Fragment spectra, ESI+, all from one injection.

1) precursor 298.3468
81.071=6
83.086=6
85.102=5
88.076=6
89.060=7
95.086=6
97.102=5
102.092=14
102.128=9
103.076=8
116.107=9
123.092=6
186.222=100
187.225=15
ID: Ranked ion formulas (unconfirmed): C20H44N+ 0.21. Small ions: 102.128 C6H16N+, 89.060 C4H9O2+, 88.076 C4H10NO+, 85.102 C6H13+, 83.086 C6H11+, 81.071 C6H9+. Elutes at 521 s.

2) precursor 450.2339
83.050=4 C5H7O+
103.076=4 C5H11O2+
111.044=12 C6H7O2+
127.075=3
129.055=3
155.070=100
156.073=10
173.081=22 C8H13O4+
217.107=17 C10H17O5+
261.133=2
389.180=10 C18H29O9+ loss of C2H7NO
433.206=74 C20H33O10+ loss of NH3
434.210=22
435.212=3
ID: [M+NH4]+ of C20H32O10, probably 1,4,7,14,17,20-hexaoxacyclohexacosane-8,13,21,26-tetrone, O=C1CCCCC(=O)OCCOCCOC(=O)CCCCC(=O)OCCOCCO1. Likely class: Carboxylic acids and derivatives. Estimated probability 0.74. Elutes at 525 s.
Chance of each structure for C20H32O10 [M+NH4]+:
1,4,7,14,17,20-hexaoxacyclohexacosane-8,13,21,26-tetrone, O=C1CCCCC(=O)OCCOCCOC(=O)CCCCC(=O)OCCOCCO1, p=74%
something else, p=26%

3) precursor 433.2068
83.050=7 C5H7O+
101.060=2
111.044=15 C6H7O2+
113.060=3
127.075=5 C7H11O2+
129.055=5 C6H9O3+
155.070=100
156.073=11
173.081=21 C8H13O4+
174.084=2
217.107=15 C10H17O5+
261.133=2
389.180=7 C18H29O9+ loss of C2H4O
433.206=30 precursor
ID: [M+H]+ of C20H32O10; best candidate, uncertain: 1,4,7,14,17,20-hexaoxacyclohexacosane-8,13,21,26-tetrone, O=C1CCCCC(=O)OCCOCCOC(=O)CCCCC(=O)OCCOCCO1. Likely class: Carboxylic acids and derivatives. Estimated probability 0.67. Elutes at 530 s.
Chance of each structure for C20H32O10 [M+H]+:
1,4,7,14,17,20-hexaoxacyclohexacosane-8,13,21,26-tetrone, O=C1CCCCC(=O)OCCOCCOC(=O)CCCCC(=O)OCCOCCO1, p=67%
something else, p=33%

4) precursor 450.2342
83.050=4 C5H7O+
103.076=3
111.044=13 C6H7O2+
127.075=3
129.055=3
155.070=100
156.073=10
173.081=22 C8H13O4+
217.107=17 C10H17O5+
261.133=2
389.180=10 C18H29O9+ loss of C2H7NO
433.207=75 C20H33O10+ loss of NH3
434.210=23
435.212=3
ID: [M+NH4]+ of C20H32O10, probably 1,4,7,14,17,20-hexaoxacyclohexacosane-8,13,21,26-tetrone, O=C1CCCCC(=O)OCCOCCOC(=O)CCCCC(=O)OCCOCCO1. Likely class: Carboxylic acids and derivatives. Estimated probability 0.74. Elutes at 531 s.
Chance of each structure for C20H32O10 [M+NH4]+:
1,4,7,14,17,20-hexaoxacyclohexacosane-8,13,21,26-tetrone, O=C1CCCCC(=O)OCCOCCOC(=O)CCCCC(=O)OCCOCCO1, p=74%
something else, p=26%

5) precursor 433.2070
83.050=7 C5H7O+
101.060=2
111.044=15 C6H7O2+
127.075=4 C7H11O2+
129.055=4 C6H9O3+
155.070=100
156.073=10
173.081=21 C8H13O4+
174.084=2
217.107=15 C10H17O5+
261.133=2
389.180=8 C18H29O9+ loss of C2H4O
390.184=2
433.206=30 precursor
ID: [M+H]+ of C20H32O10; best candidate, uncertain: 1,4,7,14,17,20-hexaoxacyclohexacosane-8,13,21,26-tetrone, O=C1CCCCC(=O)OCCOCCOC(=O)CCCCC(=O)OCCOCCO1. Likely class: Carboxylic acids and derivatives. Estimated probability 0.67. Elutes at 536 s.
Chance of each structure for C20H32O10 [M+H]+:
1,4,7,14,17,20-hexaoxacyclohexacosane-8,13,21,26-tetrone, O=C1CCCCC(=O)OCCOCCOC(=O)CCCCC(=O)OCCOCCO1, p=67%
something else, p=33%

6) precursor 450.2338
83.050=4 C5H7O+
111.044=13 C6H7O2+
127.075=3
129.055=3
155.070=100
156.073=10
173.081=23 C8H13O4+
217.107=18 C10H17O5+
345.154=3
389.180=11 C18H29O9+ loss of C2H7NO
390.184=3
433.206=84 C20H33O10+ loss of NH3
434.210=25
435.212=4
ID: [M+NH4]+ of C20H32O10, probably 1,4,7,14,17,20-hexaoxacyclohexacosane-8,13,21,26-tetrone, O=C1CCCCC(=O)OCCOCCOC(=O)CCCCC(=O)OCCOCCO1. Likely class: Carboxylic acids and derivatives. Estimated probability 0.74. Elutes at 536 s.
Chance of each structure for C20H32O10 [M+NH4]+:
1,4,7,14,17,20-hexaoxacyclohexacosane-8,13,21,26-tetrone, O=C1CCCCC(=O)OCCOCCOC(=O)CCCCC(=O)OCCOCCO1, p=74%
something else, p=26%

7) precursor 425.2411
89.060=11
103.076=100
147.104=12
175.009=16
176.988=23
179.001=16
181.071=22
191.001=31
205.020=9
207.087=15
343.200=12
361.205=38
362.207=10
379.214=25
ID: Small ions: 89.060 C4H9O2+. Elutes at 539 s.

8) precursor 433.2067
83.050=7 C5H7O+
101.060=2
111.044=16 C6H7O2+
113.060=2
127.075=5 C7H11O2+
129.055=5 C6H9O3+
155.070=100
156.073=10
173.081=22 C8H13O4+
199.097=2
217.107=15 C10H17O5+
261.133=2
389.180=7 C18H29O9+ loss of C2H4O
433.206=32 precursor
ID: [M+H]+ of C20H32O10; best candidate, uncertain: 1,4,7,14,17,20-hexaoxacyclohexacosane-8,13,21,26-tetrone, O=C1CCCCC(=O)OCCOCCOC(=O)CCCCC(=O)OCCOCCO1. Likely class: Carboxylic acids and derivatives. Estimated probability 0.67. Elutes at 542 s.
Chance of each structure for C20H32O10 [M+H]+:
1,4,7,14,17,20-hexaoxacyclohexacosane-8,13,21,26-tetrone, O=C1CCCCC(=O)OCCOCCOC(=O)CCCCC(=O)OCCOCCO1, p=67%
something else, p=33%

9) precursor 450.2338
83.050=5 C5H7O+
111.044=13 C6H7O2+
127.075=3
129.055=4
155.070=100
156.074=11
173.081=23 C8H13O4+
217.107=17 C10H17O5+
261.133=3
389.180=10 C18H29O9+ loss of C2H7NO
390.184=3
433.207=80 C20H33O10+ loss of NH3
434.210=23
435.211=4
ID: [M+NH4]+ of C20H32O10, probably 1,4,7,14,17,20-hexaoxacyclohexacosane-8,13,21,26-tetrone, O=C1CCCCC(=O)OCCOCCOC(=O)CCCCC(=O)OCCOCCO1. Likely class: Carboxylic acids and derivatives. Estimated probability 0.74. Elutes at 543 s.
Chance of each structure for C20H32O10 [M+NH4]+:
1,4,7,14,17,20-hexaoxacyclohexacosane-8,13,21,26-tetrone, O=C1CCCCC(=O)OCCOCCOC(=O)CCCCC(=O)OCCOCCO1, p=74%
something else, p=26%

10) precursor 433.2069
83.050=7 C5H7O+
111.044=14 C6H7O2+
127.075=4 C7H11O2+
129.055=5 C6H9O3+
155.070=100
156.073=11
173.081=22 C8H13O4+
174.084=2
199.096=2
217.107=15 C10H17O5+
261.133=2
345.154=2
389.180=9 C18H29O9+ loss of C2H4O
433.207=32 precursor
ID: [M+H]+ of C20H32O10; best candidate, uncertain: 1,4,7,14,17,20-hexaoxacyclohexacosane-8,13,21,26-tetrone, O=C1CCCCC(=O)OCCOCCOC(=O)CCCCC(=O)OCCOCCO1. Likely class: Carboxylic acids and derivatives. Estimated probability 0.67. Elutes at 548 s.
Chance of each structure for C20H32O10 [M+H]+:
1,4,7,14,17,20-hexaoxacyclohexacosane-8,13,21,26-tetrone, O=C1CCCCC(=O)OCCOCCOC(=O)CCCCC(=O)OCCOCCO1, p=67%
something else, p=33%

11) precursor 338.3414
81.070=6 C6H9+
83.086=12 C6H11+
95.086=7 C7H11+
97.102=11 C7H13+
100.076=32 C5H10NO+
109.101=5 C8H13+
111.117=6 C8H15+
121.101=5 C9H13+
135.117=5 C10H15+
142.123=6 C8H16NO+
156.138=5 C9H18NO+
303.304=5 C22H39+ loss of H2O + NH3
321.315=6 C22H41O+ loss of NH3
338.341=100 precursor
ID: C22H44NO+; most likely C22H43NO as [M+H]+. No structure assigned. Likely class: Fatty Acyls. Estimated probability 0.96. Elutes at 553 s.

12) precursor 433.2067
83.050=7 C5H7O+
111.044=16 C6H7O2+
113.060=2
127.075=5 C7H11O2+
129.055=5 C6H9O3+
155.070=100
156.073=10
173.081=22 C8H13O4+
174.084=3
217.107=16 C10H17O5+
345.154=2
389.180=8 C18H29O9+ loss of C2H4O
390.183=2
433.206=30 precursor
ID: [M+H]+ of C20H32O10; best candidate, uncertain: 1,4,7,14,17,20-hexaoxacyclohexacosane-8,13,21,26-tetrone, O=C1CCCCC(=O)OCCOCCOC(=O)CCCCC(=O)OCCOCCO1. Likely class: Carboxylic acids and derivatives. Estimated probability 0.67. Elutes at 554 s.
Chance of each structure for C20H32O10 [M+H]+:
1,4,7,14,17,20-hexaoxacyclohexacosane-8,13,21,26-tetrone, O=C1CCCCC(=O)OCCOCCOC(=O)CCCCC(=O)OCCOCCO1, p=67%
something else, p=33%

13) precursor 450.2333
83.050=5 C5H7O+
111.044=11 C6H7O2+
127.075=4
129.055=3
155.070=100
156.074=11
173.081=22 C8H13O4+
217.107=17 C10H17O5+
261.133=3
389.180=10 C18H29O9+ loss of C2H7NO
390.184=2
433.207=82 C20H33O10+ loss of NH3
434.210=24
435.212=3
ID: [M+NH4]+ of C20H32O10, probably 1,4,7,14,17,20-hexaoxacyclohexacosane-8,13,21,26-tetrone, O=C1CCCCC(=O)OCCOCCOC(=O)CCCCC(=O)OCCOCCO1. Likely class: Carboxylic acids and derivatives. Estimated probability 0.74. Elutes at 556 s.
Chance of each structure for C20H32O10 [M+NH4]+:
1,4,7,14,17,20-hexaoxacyclohexacosane-8,13,21,26-tetrone, O=C1CCCCC(=O)OCCOCCOC(=O)CCCCC(=O)OCCOCCO1, p=74%
something else, p=26%

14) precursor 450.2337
83.050=5 C5H7O+
111.044=13 C6H7O2+
127.075=4 C7H11O2+
129.055=4
155.070=100
156.074=10
173.081=22 C8H13O4+
217.107=18 C10H17O5+
261.133=3
389.180=11 C18H29O9+ loss of C2H7NO
390.183=3
433.207=79 C20H33O10+ loss of NH3
434.210=24
435.212=3
ID: [M+NH4]+ of C20H32O10, probably 1,4,7,14,17,20-hexaoxacyclohexacosane-8,13,21,26-tetrone, O=C1CCCCC(=O)OCCOCCOC(=O)CCCCC(=O)OCCOCCO1. Likely class: Carboxylic acids and derivatives. Estimated probability 0.74. Elutes at 562 s.
Chance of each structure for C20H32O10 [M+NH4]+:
1,4,7,14,17,20-hexaoxacyclohexacosane-8,13,21,26-tetrone, O=C1CCCCC(=O)OCCOCCOC(=O)CCCCC(=O)OCCOCCO1, p=74%
something else, p=26%

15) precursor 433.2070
83.050=7 C5H7O+
111.044=15 C6H7O2+
113.060=3
127.075=5 C7H11O2+
129.055=5 C6H9O3+
155.070=100
156.073=10
173.081=21 C8H13O4+
217.107=14 C10H17O5+
218.110=2
261.133=2
389.180=8 C18H29O9+ loss of C2H4O
390.184=2
433.206=33 precursor
ID: [M+H]+ of C20H32O10; best candidate, uncertain: 1,4,7,14,17,20-hexaoxacyclohexacosane-8,13,21,26-tetrone, O=C1CCCCC(=O)OCCOCCOC(=O)CCCCC(=O)OCCOCCO1. Likely class: Carboxylic acids and derivatives. Estimated probability 0.67. Elutes at 565 s.
Chance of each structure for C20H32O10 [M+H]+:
1,4,7,14,17,20-hexaoxacyclohexacosane-8,13,21,26-tetrone, O=C1CCCCC(=O)OCCOCCOC(=O)CCCCC(=O)OCCOCCO1, p=67%
something else, p=33%

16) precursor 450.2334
83.050=4 C5H7O+
111.044=13 C6H7O2+
127.075=3
129.055=3
155.070=100
156.074=10
173.081=22 C8H13O4+
217.107=17 C10H17O5+
218.110=2
389.180=10 C18H29O9+ loss of C2H7NO
390.184=3
433.207=80 C20H33O10+ loss of NH3
434.210=23
435.211=3
ID: [M+NH4]+ of C20H32O10, probably 1,4,7,14,17,20-hexaoxacyclohexacosane-8,13,21,26-tetrone, O=C1CCCCC(=O)OCCOCCOC(=O)CCCCC(=O)OCCOCCO1. Likely class: Carboxylic acids and derivatives. Estimated probability 0.74. Elutes at 568 s.
Chance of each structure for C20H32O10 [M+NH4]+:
1,4,7,14,17,20-hexaoxacyclohexacosane-8,13,21,26-tetrone, O=C1CCCCC(=O)OCCOCCOC(=O)CCCCC(=O)OCCOCCO1, p=74%
something else, p=26%

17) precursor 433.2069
83.050=7 C5H7O+
101.060=2
111.044=15 C6H7O2+
113.060=2
127.075=5 C7H11O2+
129.055=5 C6H9O3+
155.070=100
156.073=11
173.081=22 C8H13O4+
174.084=2
217.107=15 C10H17O5+
261.133=2
389.180=7 C18H29O9+ loss of C2H4O
433.206=29 precursor
ID: [M+H]+ of C20H32O10; best candidate, uncertain: 1,4,7,14,17,20-hexaoxacyclohexacosane-8,13,21,26-tetrone, O=C1CCCCC(=O)OCCOCCOC(=O)CCCCC(=O)OCCOCCO1. Likely class: Carboxylic acids and derivatives. Estimated probability 0.67. Elutes at 571 s.
Chance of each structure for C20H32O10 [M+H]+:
1,4,7,14,17,20-hexaoxacyclohexacosane-8,13,21,26-tetrone, O=C1CCCCC(=O)OCCOCCOC(=O)CCCCC(=O)OCCOCCO1, p=67%
something else, p=33%

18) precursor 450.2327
83.050=4 C5H7O+
111.044=12 C6H7O2+
127.075=3
129.055=4
155.070=100
156.073=11
173.081=22 C8H13O4+
217.107=18 C10H17O5+
261.133=3
345.154=3
389.180=11 C18H29O9+ loss of C2H7NO
433.206=79 C20H33O10+ loss of NH3
434.210=22
435.211=3
ID: [M+NH4]+ of C20H32O10, probably 1,4,7,14,17,20-hexaoxacyclohexacosane-8,13,21,26-tetrone, O=C1CCCCC(=O)OCCOCCOC(=O)CCCCC(=O)OCCOCCO1. Likely class: Carboxylic acids and derivatives. Estimated probability 0.74. Elutes at 574 s.
Chance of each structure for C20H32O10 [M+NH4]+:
1,4,7,14,17,20-hexaoxacyclohexacosane-8,13,21,26-tetrone, O=C1CCCCC(=O)OCCOCCOC(=O)CCCCC(=O)OCCOCCO1, p=74%
something else, p=26%

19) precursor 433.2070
83.050=7 C5H7O+
101.060=2
111.044=15 C6H7O2+
113.060=2
127.075=5 C7H11O2+
129.055=5 C6H9O3+
155.070=100
156.073=11
173.081=22 C8H13O4+
174.084=2
217.107=15 C10H17O5+
261.133=2
389.180=7 C18H29O9+ loss of C2H4O
433.206=29 precursor
ID: [M+H]+ of C20H32O10; best candidate, uncertain: 1,4,7,14,17,20-hexaoxacyclohexacosane-8,13,21,26-tetrone, O=C1CCCCC(=O)OCCOCCOC(=O)CCCCC(=O)OCCOCCO1. Likely class: Carboxylic acids and derivatives. Estimated probability 0.67. Elutes at 577 s.
Chance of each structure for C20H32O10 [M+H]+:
1,4,7,14,17,20-hexaoxacyclohexacosane-8,13,21,26-tetrone, O=C1CCCCC(=O)OCCOCCOC(=O)CCCCC(=O)OCCOCCO1, p=67%
something else, p=33%

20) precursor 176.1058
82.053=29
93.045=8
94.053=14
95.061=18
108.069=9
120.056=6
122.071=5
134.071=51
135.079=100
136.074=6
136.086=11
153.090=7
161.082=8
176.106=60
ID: Ranked ion formulas (unconfirmed): C11H14NO+ 0.44. Elutes at 579 s.

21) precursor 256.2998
110.072=1
122.072=1
136.089=1
144.175=13 C9H22N+
145.178=1
149.082=1
173.085=1
174.080=1
175.098=1
214.109=1
215.108=1
216.127=1
217.123=1
256.300=100 precursor
ID: Ion formula probably C17H38N+. A better scan would help confirm this. Estimated probability 0.71. Elutes at 583 s.

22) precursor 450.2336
83.050=4 C5H7O+
111.044=11 C6H7O2+
127.075=3
129.055=3
155.070=100
156.074=10
173.081=23 C8H13O4+
217.107=17 C10H17O5+
261.133=3
389.180=9 C18H29O9+ loss of C2H7NO
390.184=3
433.206=81 C20H33O10+ loss of NH3
434.209=23
435.212=3
ID: [M+NH4]+ of C20H32O10, probably 1,4,7,14,17,20-hexaoxacyclohexacosane-8,13,21,26-tetrone, O=C1CCCCC(=O)OCCOCCOC(=O)CCCCC(=O)OCCOCCO1. Likely class: Carboxylic acids and derivatives. Estimated probability 0.74. Elutes at 587 s.
Chance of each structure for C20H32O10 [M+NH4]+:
1,4,7,14,17,20-hexaoxacyclohexacosane-8,13,21,26-tetrone, O=C1CCCCC(=O)OCCOCCOC(=O)CCCCC(=O)OCCOCCO1, p=74%
something else, p=26%

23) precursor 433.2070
83.050=7 C5H7O+
101.060=2
111.044=15 C6H7O2+
113.060=2
127.075=5 C7H11O2+
129.055=4 C6H9O3+
155.070=100
156.073=11
173.081=21 C8H13O4+
174.084=2
199.096=2
217.107=15 C10H17O5+
389.180=8 C18H29O9+ loss of C2H4O
433.206=31 precursor
ID: [M+H]+ of C20H32O10; best candidate, uncertain: 1,4,7,14,17,20-hexaoxacyclohexacosane-8,13,21,26-tetrone, O=C1CCCCC(=O)OCCOCCOC(=O)CCCCC(=O)OCCOCCO1. Likely class: Carboxylic acids and derivatives. Estimated probability 0.67. Elutes at 589 s.
Chance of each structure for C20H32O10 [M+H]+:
1,4,7,14,17,20-hexaoxacyclohexacosane-8,13,21,26-tetrone, O=C1CCCCC(=O)OCCOCCOC(=O)CCCCC(=O)OCCOCCO1, p=67%
something else, p=33%

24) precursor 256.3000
110.073=1
134.073=1
144.175=14 C9H22N+
145.178=2
149.082=1
174.079=1
175.098=1
176.095=1
186.222=1 C12H28N+ loss of C5H10
214.109=1
215.108=1
216.127=1
217.123=1
256.300=100 precursor
ID: Ion formula C17H38N+; adduct and structure open. Likely class: Organonitrogen compounds. A better scan would help confirm this. Estimated probability 0.95. Elutes at 589 s.

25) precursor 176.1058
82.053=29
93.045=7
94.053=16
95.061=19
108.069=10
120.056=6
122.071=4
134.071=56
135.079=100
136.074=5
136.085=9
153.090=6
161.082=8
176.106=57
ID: Ranked ion formulas (unconfirmed): C11H14NO+ 0.49. Elutes at 591 s.

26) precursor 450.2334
83.050=4
111.044=11 C6H7O2+
127.075=4
129.055=3
155.070=100
156.074=9
173.081=22 C8H13O4+
217.107=18 C10H17O5+
345.154=3
389.180=11 C18H29O9+ loss of C2H7NO
390.182=3
433.207=87 C20H33O10+ loss of NH3
434.210=26
435.212=4
ID: [M+NH4]+ of C20H32O10, probably 1,4,7,14,17,20-hexaoxacyclohexacosane-8,13,21,26-tetrone, O=C1CCCCC(=O)OCCOCCOC(=O)CCCCC(=O)OCCOCCO1. Likely class: Carboxylic acids and derivatives. Estimated probability 0.74. Elutes at 593 s.
Chance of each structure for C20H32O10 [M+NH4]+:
1,4,7,14,17,20-hexaoxacyclohexacosane-8,13,21,26-tetrone, O=C1CCCCC(=O)OCCOCCOC(=O)CCCCC(=O)OCCOCCO1, p=74%
something else, p=26%

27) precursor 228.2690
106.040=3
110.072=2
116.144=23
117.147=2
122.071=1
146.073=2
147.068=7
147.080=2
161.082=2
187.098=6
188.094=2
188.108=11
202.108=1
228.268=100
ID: Ion formula C15H34N+; adduct and structure open. Elutes at 594 s.

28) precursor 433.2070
83.050=7 C5H7O+
101.060=2
111.044=15 C6H7O2+
113.060=2
127.075=5 C7H11O2+
129.055=5 C6H9O3+
155.070=100
156.073=10
173.081=22 C8H13O4+
174.084=2
217.107=15 C10H17O5+
218.110=2
389.180=7 C18H29O9+ loss of C2H4O
433.206=31 precursor
ID: [M+H]+ of C20H32O10; best candidate, uncertain: 1,4,7,14,17,20-hexaoxacyclohexacosane-8,13,21,26-tetrone, O=C1CCCCC(=O)OCCOCCOC(=O)CCCCC(=O)OCCOCCO1. Likely class: Carboxylic acids and derivatives. Estimated probability 0.67. Elutes at 595 s.
Chance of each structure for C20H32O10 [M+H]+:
1,4,7,14,17,20-hexaoxacyclohexacosane-8,13,21,26-tetrone, O=C1CCCCC(=O)OCCOCCOC(=O)CCCCC(=O)OCCOCCO1, p=67%
something else, p=33%

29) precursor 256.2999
110.072=1
144.175=14 C9H22N+
145.178=2
149.082=1
175.098=1
186.222=1 C12H28N+ loss of C5H10
214.109=1
215.103=1
217.117=1
256.300=100 precursor
ID: Ion formula C17H38N+; adduct and structure open. Likely class: Organonitrogen compounds. A better scan would help confirm this. Estimated probability 0.96. Elutes at 595 s.

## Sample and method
Source: Homo sapiens
Acquired on: Q Exactive
Preparation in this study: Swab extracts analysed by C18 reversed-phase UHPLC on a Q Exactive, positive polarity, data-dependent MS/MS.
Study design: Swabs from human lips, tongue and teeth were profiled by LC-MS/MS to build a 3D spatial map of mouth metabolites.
Material: mouth swab
Method: C18 RP-UHPLC, Q Exactive, positive mode
Data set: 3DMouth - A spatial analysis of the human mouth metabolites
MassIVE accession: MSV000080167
